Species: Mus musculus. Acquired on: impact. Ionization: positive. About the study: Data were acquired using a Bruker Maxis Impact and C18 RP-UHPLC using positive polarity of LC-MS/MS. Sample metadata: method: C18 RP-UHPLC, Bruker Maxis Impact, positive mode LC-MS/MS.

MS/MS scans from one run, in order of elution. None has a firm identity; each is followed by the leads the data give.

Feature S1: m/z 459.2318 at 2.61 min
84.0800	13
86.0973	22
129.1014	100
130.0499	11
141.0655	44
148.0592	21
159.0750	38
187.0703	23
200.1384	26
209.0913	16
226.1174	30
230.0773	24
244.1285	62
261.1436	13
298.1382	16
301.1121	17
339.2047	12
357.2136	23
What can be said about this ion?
By mass alone: 86.0973 C5H12N+, 84.0800 C5H10N+. Tentative formulas, best first: C21H35N2O9+ 0.09. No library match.

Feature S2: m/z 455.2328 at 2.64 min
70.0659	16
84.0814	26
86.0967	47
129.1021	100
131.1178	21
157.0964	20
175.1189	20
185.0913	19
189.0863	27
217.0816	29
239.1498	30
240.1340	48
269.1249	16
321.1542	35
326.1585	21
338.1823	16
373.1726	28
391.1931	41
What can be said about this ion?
By mass alone: 86.0967 C5H12N+, 84.0814 C5H10N+, 70.0659 C4H8N+. No formula scored well. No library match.

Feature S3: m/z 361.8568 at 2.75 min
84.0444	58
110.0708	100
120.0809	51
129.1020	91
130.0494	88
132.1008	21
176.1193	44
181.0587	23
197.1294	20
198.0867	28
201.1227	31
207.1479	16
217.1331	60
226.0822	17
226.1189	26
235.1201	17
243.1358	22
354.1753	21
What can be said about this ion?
By mass alone: 120.0809 C8H10N+, 84.0444 C4H6NO+. No formula scored well. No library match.

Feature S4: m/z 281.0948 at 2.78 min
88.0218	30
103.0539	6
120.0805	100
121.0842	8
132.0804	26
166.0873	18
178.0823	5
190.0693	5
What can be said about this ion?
[M+H]+ of C13H16N2O3S; probably 3-phenyl-2-(1,3-thiazolidine-4-carbonylamino)propanoic acid, O=C(O)C(Cc1ccccc1)NC(=O)C1CSCN1 or a near isomer. (p = 0.72).
Candidates for C13H16N2O3S [M+H]+, with the chance of each: 3-phenyl-2-(1,3-thiazolidine-4-carbonylamino)propanoic acid, O=C(O)C(Cc1ccccc1)NC(=O)C1CSCN1 (0.72) | none of these (0.28)
Peak formulas, by exact mass: 88.0218 C3H6NS+ | 103.0539 C8H7+ | 120.0805 C8H10N+ | 132.0804 C9H10N+ | 190.0693 C11H12NS+ loss of C2H5NO3

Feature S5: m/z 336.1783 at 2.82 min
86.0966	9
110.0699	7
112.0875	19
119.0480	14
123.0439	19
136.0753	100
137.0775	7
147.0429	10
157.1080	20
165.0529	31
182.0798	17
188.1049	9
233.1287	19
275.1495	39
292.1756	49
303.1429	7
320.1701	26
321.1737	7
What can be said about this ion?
Ion C18H26NO5+, likely [M+H]+ of C18H25NO5; structure open. (p = 0.75).
Peak formulas, by exact mass: 86.0966 C5H12N+ | 119.0480 C8H7O+ | 123.0439 C7H7O2+ | 136.0753 C8H10NO+ | 147.0429 C9H7O2+ | 165.0529 C9H9O3+ | 182.0798 C9H12NO3+ | 188.1049 C12H14NO+

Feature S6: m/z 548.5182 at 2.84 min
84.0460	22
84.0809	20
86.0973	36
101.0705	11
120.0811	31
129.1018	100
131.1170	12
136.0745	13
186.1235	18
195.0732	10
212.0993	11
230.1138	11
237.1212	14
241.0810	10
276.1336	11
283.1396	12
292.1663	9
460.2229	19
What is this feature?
By mass alone: 101.0705 C4H9N2O+, 86.0973 C5H12N+, 84.0809 C5H10N+. No formula scored well. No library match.

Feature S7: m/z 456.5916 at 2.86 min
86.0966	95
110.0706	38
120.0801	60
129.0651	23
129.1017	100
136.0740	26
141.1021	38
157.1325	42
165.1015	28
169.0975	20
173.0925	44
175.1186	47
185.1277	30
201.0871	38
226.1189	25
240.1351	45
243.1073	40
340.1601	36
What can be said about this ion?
By mass alone: 86.0966 C5H12N+. No formula scored well. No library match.

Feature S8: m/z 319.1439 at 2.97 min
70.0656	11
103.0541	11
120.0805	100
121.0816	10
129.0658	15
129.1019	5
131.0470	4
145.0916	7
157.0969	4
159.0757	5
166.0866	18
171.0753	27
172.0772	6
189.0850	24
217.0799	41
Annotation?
By mass alone: 120.0805 C8H10N+, 103.0541 C8H7+, 70.0656 C4H8N+. No formula scored well. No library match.

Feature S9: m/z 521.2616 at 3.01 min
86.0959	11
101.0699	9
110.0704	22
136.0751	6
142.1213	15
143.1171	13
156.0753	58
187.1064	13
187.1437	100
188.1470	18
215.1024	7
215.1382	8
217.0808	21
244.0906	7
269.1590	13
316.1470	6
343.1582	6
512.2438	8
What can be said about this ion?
By mass alone: 101.0699 C4H9N2O+, 86.0959 C5H12N+. No formula scored well. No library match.

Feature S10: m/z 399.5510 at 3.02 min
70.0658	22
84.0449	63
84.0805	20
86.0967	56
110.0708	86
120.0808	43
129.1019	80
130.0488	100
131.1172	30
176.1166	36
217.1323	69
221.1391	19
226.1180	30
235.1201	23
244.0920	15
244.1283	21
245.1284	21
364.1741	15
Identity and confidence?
By mass alone: 120.0808 C8H10N+, 86.0967 C5H12N+, 84.0805 C5H10N+, 84.0449 C4H6NO+, 70.0658 C4H8N+. No formula scored well. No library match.

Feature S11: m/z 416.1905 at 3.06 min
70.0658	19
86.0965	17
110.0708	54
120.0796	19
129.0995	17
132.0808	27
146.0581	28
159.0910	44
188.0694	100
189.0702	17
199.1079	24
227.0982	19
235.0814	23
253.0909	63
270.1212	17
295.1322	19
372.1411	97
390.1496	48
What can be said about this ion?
By mass alone: 132.0808 C9H10N+, 86.0965 C5H12N+, 70.0658 C4H8N+. No formula scored well. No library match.

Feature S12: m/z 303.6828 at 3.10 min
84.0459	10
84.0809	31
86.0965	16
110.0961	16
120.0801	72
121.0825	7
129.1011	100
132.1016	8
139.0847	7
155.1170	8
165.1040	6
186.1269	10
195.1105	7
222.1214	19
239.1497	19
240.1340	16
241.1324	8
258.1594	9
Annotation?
By mass alone: 86.0965 C5H12N+, 84.0809 C5H10N+. No formula scored well. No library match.

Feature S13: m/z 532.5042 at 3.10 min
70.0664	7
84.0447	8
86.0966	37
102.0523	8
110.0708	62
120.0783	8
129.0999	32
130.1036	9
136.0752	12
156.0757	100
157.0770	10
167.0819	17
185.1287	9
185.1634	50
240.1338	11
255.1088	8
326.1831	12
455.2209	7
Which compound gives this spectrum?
By mass alone: 86.0966 C5H12N+, 84.0447 C4H6NO+, 70.0664 C4H8N+. No formula scored well. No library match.

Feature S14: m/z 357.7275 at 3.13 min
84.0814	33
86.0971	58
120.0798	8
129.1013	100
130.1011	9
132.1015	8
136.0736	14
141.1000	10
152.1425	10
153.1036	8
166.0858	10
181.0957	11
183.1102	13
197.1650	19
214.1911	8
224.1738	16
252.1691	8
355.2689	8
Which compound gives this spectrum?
By mass alone: 86.0971 C5H12N+, 84.0814 C5H10N+. No formula scored well. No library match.

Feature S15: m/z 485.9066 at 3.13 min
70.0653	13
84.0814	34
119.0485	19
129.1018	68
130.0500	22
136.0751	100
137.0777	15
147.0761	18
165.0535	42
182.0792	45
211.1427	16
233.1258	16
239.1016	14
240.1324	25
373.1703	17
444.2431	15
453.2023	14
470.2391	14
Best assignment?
By mass alone: 84.0814 C5H10N+, 70.0653 C4H8N+. No formula scored well. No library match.

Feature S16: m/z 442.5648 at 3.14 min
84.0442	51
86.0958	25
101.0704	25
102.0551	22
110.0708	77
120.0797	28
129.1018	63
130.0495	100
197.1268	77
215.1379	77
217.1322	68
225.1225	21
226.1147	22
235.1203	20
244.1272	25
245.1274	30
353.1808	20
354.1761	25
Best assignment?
By mass alone: 102.0551 C4H8NO2+, 101.0704 C4H9N2O+, 86.0958 C5H12N+, 84.0442 C4H6NO+. No formula scored well. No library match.

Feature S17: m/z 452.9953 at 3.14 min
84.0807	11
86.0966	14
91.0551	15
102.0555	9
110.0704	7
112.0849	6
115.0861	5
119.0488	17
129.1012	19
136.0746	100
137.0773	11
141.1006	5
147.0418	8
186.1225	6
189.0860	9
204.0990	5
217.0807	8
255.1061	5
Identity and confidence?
By mass alone: 115.0861 C5H11N2O+, 102.0555 C4H8NO2+, 86.0966 C5H12N+, 84.0807 C5H10N+. No formula scored well. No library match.

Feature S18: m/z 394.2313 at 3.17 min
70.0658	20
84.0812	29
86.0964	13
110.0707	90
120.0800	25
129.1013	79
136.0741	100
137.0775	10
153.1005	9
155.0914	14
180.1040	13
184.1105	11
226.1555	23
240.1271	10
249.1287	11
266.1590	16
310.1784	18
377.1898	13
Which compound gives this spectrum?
Ion C20H32N3O5+, likely [M+H]+ of C20H31N3O5; structure open. A better scan would help confirm this. (p = 0.90).
Candidates for C20H31N3O5 [M+H]+, with the chance of each: Tyr-Val-Leu, CC(C)CC(NC(=O)C(NC(=O)C(N)Cc1ccc(O)cc1)C(C)C)C(=O)O (0.09) | Tyr-Val-Ile, CCC(C)C(NC(=O)C(NC(=O)C(N)Cc1ccc(O)cc1)C(C)C)C(=O)O (0.05) | Tyr-Leu-Val, CC(C)CC(NC(=O)C(N)Cc1ccc(O)cc1)C(=O)NC(C(=O)O)C(C)C (0.03) | none of these (0.83)
Peak formulas, by exact mass: 70.0658 C4H8N+ | 84.0812 C5H10N+ | 86.0964 C5H12N+ | 110.0707 C5H8N3+ | 120.0800 C8H10N+ | 129.1013 C6H13N2O+ | 136.0741 C8H10NO+ | 153.1005 C8H13N2O+ | 184.1105 C13H14N+

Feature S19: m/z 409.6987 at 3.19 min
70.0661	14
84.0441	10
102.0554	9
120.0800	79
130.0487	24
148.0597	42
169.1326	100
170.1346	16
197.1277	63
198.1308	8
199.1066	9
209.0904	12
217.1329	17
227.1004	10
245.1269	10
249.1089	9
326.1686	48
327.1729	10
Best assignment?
By mass alone: 102.0554 C4H8NO2+, 70.0661 C4H8N+. No formula scored well. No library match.

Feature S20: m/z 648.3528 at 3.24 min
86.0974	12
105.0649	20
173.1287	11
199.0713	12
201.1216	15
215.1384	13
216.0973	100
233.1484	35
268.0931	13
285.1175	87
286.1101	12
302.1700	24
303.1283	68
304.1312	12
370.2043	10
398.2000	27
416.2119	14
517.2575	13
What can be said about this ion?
Ion C27H50N7O11+, likely [M+H]+ of C27H49N7O11; structure open. (p = 0.80).
Peak formulas, by exact mass: 86.0974 C5H12N+ | 105.0649 C3H9N2O2+ | 173.1287 C8H17N2O2+ | 201.1216 C9H17N2O3+ | 215.1384 C10H19N2O3+

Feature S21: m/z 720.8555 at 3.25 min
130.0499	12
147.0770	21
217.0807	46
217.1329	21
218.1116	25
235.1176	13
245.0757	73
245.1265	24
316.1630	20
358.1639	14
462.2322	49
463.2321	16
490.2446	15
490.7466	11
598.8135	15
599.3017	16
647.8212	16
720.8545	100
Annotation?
No formula scored well. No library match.

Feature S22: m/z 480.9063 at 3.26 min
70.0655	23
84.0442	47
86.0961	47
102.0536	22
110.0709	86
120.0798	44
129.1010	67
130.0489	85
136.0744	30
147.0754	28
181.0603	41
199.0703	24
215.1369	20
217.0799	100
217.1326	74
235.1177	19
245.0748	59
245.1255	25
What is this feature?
By mass alone: 102.0536 C4H8NO2+, 86.0961 C5H12N+, 84.0442 C4H6NO+, 70.0655 C4H8N+. No formula scored well. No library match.

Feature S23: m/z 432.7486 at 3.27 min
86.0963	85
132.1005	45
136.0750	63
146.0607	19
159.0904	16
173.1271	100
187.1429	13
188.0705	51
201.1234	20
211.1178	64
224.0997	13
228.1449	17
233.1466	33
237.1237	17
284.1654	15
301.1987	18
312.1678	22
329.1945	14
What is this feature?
By mass alone: 86.0963 C5H12N+. No formula scored well. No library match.

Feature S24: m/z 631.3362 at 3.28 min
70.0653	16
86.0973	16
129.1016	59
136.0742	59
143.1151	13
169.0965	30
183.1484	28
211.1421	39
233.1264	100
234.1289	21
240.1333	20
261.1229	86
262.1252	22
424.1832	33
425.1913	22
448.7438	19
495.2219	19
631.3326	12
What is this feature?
By mass alone: 86.0973 C5H12N+, 70.0653 C4H8N+. No formula scored well. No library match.

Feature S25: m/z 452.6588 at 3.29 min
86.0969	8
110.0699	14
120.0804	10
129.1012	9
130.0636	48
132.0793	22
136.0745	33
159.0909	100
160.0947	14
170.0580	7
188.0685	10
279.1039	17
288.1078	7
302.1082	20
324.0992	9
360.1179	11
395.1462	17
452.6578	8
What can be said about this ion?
By mass alone: 120.0804 C8H10N+, 86.0969 C5H12N+. No formula scored well. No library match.
